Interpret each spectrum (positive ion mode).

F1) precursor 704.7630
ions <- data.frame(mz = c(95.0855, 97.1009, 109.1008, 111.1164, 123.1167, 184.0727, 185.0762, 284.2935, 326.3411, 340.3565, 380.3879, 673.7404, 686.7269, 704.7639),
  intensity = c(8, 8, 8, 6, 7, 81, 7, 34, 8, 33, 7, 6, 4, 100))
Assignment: Small ions: 123.1167 C9H15+, 111.1164 C8H15+, 109.1008 C8H13+, 97.1009 C7H13+, 95.0855 C7H11+. Retention 4301 s.

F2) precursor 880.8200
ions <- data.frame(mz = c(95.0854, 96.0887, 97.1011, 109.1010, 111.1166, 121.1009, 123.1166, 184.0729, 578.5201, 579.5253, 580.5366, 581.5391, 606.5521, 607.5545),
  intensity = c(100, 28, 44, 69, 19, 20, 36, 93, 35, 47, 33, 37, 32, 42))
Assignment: Small ions: 123.1166 C9H15+, 121.1009 C9H13+, 111.1166 C8H15+, 109.1010 C8H13+, 97.1011 C7H13+, 95.0854 C7H11+. Retention 4300 s.

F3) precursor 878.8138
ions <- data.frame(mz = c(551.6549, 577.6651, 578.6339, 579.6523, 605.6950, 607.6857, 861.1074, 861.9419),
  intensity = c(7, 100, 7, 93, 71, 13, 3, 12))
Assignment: Likely formula C55H104O6 ([M+NH4]+, ion C55H108NO6+). Likely class: Glycerolipids. This scan alone may not settle the call. Estimated probability 0.89. Retention 4329 s.
Peaks: 605.6950 C43H89+ | 577.6651 C41H85+

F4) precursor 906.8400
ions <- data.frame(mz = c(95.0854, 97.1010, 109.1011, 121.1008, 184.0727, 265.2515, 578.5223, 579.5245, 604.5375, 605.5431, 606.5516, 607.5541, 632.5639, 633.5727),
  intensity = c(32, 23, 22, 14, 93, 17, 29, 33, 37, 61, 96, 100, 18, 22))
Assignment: Small ions: 121.1008 C9H13+, 109.1011 C8H13+, 97.1010 C7H13+, 95.0854 C7H11+. Retention 4303 s.

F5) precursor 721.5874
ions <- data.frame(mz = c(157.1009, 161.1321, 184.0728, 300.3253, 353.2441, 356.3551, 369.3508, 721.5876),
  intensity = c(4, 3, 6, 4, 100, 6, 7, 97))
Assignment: A weak lead: CE 22:5, C49H78O2, [M+Na]+. Estimated probability 0.65. Retention 4316 s.

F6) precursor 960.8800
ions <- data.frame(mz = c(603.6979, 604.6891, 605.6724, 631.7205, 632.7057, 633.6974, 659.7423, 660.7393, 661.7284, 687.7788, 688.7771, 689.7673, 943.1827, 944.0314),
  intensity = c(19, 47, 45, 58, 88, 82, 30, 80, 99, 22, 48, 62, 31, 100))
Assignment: Tentative composition C61H116NO6+. What was isolated is the M+2 isotope of that ion. Retention 4347 s.

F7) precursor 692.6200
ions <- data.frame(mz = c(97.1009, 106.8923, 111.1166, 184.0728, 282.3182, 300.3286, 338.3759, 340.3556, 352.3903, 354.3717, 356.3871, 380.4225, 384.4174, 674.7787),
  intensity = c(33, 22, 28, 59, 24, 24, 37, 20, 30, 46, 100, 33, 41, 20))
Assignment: Small ions: 111.1166 C8H15+, 97.1009 C7H13+. Retention 4315 s.

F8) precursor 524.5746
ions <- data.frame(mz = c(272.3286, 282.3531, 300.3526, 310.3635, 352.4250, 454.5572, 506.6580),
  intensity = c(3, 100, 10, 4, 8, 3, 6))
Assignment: The ion is C35H74NO+. This scan alone may not settle the call. Some main peaks are unassigned, so the spectrum may be mixed. Retention 4300 s.

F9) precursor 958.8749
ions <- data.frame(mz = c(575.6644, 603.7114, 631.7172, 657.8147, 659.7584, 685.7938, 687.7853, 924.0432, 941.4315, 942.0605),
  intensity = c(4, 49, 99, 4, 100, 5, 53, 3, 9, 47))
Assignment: Tentative composition C61H116NO6+. Retention 4340 s.

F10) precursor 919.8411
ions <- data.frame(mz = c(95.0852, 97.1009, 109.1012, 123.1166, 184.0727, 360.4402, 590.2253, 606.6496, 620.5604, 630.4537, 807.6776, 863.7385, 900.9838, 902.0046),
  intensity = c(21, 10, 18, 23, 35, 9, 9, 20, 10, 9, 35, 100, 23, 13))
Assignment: Small ions: 123.1166 C9H15+, 109.1012 C8H13+, 97.1009 C7H13+, 95.0852 C7H11+. Retention 4309 s.

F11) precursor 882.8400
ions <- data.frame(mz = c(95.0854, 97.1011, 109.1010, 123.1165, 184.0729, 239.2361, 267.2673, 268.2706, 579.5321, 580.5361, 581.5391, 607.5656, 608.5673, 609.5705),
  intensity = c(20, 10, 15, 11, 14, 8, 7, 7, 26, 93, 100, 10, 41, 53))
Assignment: Tentative composition C55H110NO6+. What was isolated is the M+2 isotope of that ion. Estimated probability 0.53. Retention 4341 s.

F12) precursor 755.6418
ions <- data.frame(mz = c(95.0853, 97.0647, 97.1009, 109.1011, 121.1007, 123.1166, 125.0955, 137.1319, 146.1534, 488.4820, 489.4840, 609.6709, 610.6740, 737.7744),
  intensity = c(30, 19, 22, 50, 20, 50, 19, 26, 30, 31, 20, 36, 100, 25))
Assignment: Small ions: 146.1534 C8H20NO+, 137.1319 C10H17+, 123.1166 C9H15+, 121.1007 C9H13+, 109.1011 C8H13+, 97.1009 C7H13+, 95.0853 C7H11+. Retention 4289 s.

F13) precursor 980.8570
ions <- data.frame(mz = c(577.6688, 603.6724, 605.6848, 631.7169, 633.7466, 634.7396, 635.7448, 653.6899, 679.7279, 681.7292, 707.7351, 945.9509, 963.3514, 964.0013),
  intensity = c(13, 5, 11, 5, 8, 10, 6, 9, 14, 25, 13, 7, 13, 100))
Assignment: Tentative composition C63H114NO6+. This scan alone may not settle the call. Some main peaks are unassigned, so the spectrum may be mixed. Retention 4297 s.

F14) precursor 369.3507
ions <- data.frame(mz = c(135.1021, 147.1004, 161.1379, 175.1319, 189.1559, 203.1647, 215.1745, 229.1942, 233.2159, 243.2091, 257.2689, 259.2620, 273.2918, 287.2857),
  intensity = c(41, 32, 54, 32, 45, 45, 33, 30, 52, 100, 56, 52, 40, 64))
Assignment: Tentative composition C27H45+. Some main peaks are unassigned, so the spectrum may be mixed. Retention 4315 s.

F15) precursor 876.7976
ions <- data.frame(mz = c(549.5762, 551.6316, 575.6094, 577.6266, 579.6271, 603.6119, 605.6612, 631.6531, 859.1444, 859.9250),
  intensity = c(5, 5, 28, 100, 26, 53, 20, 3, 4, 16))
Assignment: The ion is C55H106NO6+. Likely class: Glycerolipids. This scan alone may not settle the call. Estimated probability 0.94. Retention 4291 s.
Peaks: 605.6612 C42H85O+ | 577.6266 C40H81O+ | 575.6094 C40H79O+

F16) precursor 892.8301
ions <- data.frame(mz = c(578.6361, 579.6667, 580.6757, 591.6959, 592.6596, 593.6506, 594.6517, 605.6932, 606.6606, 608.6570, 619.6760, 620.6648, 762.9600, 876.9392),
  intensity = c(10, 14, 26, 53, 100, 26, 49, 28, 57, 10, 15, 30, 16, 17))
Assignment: Tentative composition C56H110NO6+. Retention 4324 s.

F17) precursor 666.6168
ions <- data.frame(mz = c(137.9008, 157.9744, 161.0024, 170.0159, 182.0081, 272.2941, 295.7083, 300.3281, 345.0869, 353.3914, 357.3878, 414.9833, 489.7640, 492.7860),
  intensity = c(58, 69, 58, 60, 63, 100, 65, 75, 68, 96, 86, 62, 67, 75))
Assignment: Tentative composition C45H80NO2+. This scan alone may not settle the call. Retention 4326 s.

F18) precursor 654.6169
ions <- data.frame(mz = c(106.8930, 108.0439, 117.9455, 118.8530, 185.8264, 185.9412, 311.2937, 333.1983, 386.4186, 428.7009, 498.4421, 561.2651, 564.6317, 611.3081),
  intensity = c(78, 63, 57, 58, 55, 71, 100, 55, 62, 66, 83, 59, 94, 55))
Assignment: Tentative composition C44H80NO2+. Retention 4351 s.

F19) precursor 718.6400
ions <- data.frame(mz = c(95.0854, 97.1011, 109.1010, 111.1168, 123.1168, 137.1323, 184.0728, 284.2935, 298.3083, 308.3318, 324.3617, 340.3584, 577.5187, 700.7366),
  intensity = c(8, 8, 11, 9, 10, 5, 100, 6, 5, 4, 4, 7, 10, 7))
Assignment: Small ions: 137.1323 C10H17+, 123.1168 C9H15+, 111.1168 C8H15+, 109.1010 C8H13+, 97.1011 C7H13+, 95.0854 C7H11+. Retention 4308 s.

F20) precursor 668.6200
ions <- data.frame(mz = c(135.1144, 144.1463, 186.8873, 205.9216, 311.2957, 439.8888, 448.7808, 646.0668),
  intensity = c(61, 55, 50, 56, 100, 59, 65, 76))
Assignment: Tentative composition C41H82NO5+. This scan alone may not settle the call. Retention 4332 s.

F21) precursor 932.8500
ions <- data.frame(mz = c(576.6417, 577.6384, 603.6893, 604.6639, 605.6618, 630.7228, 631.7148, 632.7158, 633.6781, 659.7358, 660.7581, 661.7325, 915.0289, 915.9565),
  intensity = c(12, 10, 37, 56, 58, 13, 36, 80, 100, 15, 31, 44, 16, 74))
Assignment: Tentative composition C59H112NO6+. What was isolated is the M+2 isotope of that ion. Retention 4311 s.

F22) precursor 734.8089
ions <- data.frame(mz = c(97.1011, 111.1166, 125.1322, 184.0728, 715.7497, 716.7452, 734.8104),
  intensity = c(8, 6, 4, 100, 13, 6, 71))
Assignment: Small ions: 111.1166 C8H15+, 97.1011 C7H13+. Retention 4304 s.

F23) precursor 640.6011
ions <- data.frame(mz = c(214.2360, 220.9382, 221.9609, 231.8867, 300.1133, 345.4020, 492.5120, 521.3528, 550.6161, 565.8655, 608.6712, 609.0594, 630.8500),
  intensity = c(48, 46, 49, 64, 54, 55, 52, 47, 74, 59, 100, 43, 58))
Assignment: Tentative composition C43H78NO2+. This scan alone may not settle the call. Retention 4323 s.

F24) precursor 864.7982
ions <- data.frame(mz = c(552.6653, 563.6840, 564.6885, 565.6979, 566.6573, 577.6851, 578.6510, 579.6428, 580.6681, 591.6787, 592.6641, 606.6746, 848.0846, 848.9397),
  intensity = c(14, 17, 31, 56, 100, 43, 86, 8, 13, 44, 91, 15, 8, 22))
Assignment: The ion is C54H106NO6+. This scan alone may not settle the call. Retention 4280 s.

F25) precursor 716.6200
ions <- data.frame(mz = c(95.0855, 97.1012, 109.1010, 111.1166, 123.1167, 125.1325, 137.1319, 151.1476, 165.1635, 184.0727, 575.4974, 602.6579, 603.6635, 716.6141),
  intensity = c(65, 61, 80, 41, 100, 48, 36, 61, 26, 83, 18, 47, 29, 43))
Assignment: Small ions: 165.1635 C12H21+, 151.1476 C11H19+, 137.1319 C10H17+, 125.1325 C9H17+, 123.1167 C9H15+, 111.1166 C8H15+, 109.1010 C8H13+, 97.1012 C7H13+, 95.0855 C7H11+. Retention 4279 s.

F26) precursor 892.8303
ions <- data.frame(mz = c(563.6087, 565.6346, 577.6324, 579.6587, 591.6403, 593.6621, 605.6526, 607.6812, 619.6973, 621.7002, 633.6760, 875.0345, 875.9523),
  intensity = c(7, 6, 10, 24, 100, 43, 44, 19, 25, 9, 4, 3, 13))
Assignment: Tentative composition C56H110NO6+. This scan alone may not settle the call. Estimated probability 0.75. Retention 4335 s.
Peaks: 593.6621 C41H85O+ | 591.6403 C41H83O+ | 563.6087 C39H79O+

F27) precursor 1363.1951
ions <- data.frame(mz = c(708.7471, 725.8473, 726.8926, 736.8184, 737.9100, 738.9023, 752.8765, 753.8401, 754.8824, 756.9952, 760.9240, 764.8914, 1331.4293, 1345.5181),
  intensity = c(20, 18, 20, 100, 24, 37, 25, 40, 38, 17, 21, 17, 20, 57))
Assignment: Tentative composition C94H156NO4+. Another ion of the same compound would help confirm this. Some main peaks are unassigned, so the spectrum may be mixed. Retention 4303 s.

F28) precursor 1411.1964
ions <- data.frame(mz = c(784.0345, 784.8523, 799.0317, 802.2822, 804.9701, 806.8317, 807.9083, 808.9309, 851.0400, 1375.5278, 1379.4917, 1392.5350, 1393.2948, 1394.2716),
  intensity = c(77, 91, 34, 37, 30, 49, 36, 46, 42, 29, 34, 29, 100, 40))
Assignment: Tentative composition C98H156NO4+. Another ion of the same compound would help confirm this. Some main peaks are unassigned, so the spectrum may be mixed. Retention 4283 s.

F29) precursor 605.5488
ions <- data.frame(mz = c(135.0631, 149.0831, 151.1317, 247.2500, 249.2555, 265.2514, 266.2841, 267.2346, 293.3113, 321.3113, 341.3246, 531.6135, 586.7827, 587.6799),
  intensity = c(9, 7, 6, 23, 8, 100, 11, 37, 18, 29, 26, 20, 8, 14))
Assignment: Tentative composition C39H73O4+. Retention 4313 s.

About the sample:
Source: Homo sapiens
Acquired on: LTQ Orbitrap Velos
Sample metadata: treatment: icMERS-CoV infection; method: lipidomics LC-MS/MS, HSST3 column, positive mode; time: 24 h; material: primary lung fibroblasts
Title: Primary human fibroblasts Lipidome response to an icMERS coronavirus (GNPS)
